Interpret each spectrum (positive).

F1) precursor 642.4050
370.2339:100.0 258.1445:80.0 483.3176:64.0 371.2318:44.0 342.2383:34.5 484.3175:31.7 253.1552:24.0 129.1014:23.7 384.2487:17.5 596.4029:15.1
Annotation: Precursor loses CH2O2 to 596.4029. Candidate ion formulas, none certain: C36H56N3O7+ (score 0.08, explains 97%). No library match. Retention time: 9.0 min.

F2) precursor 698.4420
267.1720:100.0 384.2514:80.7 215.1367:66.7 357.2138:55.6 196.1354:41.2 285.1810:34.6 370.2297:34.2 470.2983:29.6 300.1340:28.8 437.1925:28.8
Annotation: No confident formula. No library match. Retention time: 9.4 min.

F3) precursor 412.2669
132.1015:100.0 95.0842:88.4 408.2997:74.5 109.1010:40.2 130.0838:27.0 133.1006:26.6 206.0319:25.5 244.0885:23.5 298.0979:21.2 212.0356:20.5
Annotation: Best ion formula, uncertain: C22H38NO6+. Retention time: 11.3 min.

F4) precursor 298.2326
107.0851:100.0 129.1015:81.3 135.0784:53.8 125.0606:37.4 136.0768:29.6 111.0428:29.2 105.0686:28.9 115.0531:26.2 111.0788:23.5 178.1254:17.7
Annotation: No confident formula. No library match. Retention time: 9.1 min.

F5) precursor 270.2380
95.0840:100.0(C7H11+) 210.2215:47.1(C14H28N+ loss of C2H4O2) 109.0999:20.6(C8H13+) 97.0996:13.2(C7H13+) 123.1150:13.0(C9H15+) 137.1329:9.6(C10H17+) 252.2315:8.9(C16H30NO+ loss of H2O) 228.2307:8.4(C14H30NO+ loss of C2H2O) 100.0747:5.5(C5H10NO+) 211.2271:5.0
Annotation: Best ion formula, uncertain: C16H32NO2+. A better scan would help confirm this. Retention time: 9.9 min.

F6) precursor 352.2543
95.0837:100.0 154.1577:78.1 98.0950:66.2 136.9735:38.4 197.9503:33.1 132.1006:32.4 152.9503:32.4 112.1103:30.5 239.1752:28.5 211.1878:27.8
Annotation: By mass alone: 154.1577 C10H20N+, 112.1103 C7H14N+, 98.0950 C6H12N+. No confident formula. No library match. Retention time: 10.8 min.

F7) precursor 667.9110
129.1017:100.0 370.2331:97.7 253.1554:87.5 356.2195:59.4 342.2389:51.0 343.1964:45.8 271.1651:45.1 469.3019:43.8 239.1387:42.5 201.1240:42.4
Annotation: No confident formula. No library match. Retention time: 9.5 min.

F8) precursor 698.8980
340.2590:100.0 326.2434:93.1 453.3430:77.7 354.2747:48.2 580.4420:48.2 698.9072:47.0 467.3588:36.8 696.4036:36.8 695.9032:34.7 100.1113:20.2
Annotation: By mass alone: 100.1113 C6H14N+. No confident formula. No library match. Retention time: 8.6 min.

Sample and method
Organism or sample type: Photorhabdus or Xenorhabdus
Instrument: impact
Preparation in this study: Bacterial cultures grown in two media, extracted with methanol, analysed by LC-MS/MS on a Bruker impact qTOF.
This injection: material: bacterial culture extract; method: Bruker impact qTOF LC-MS/MS; extract: methanol
Study: PhotoXeno Thai screen
MassIVE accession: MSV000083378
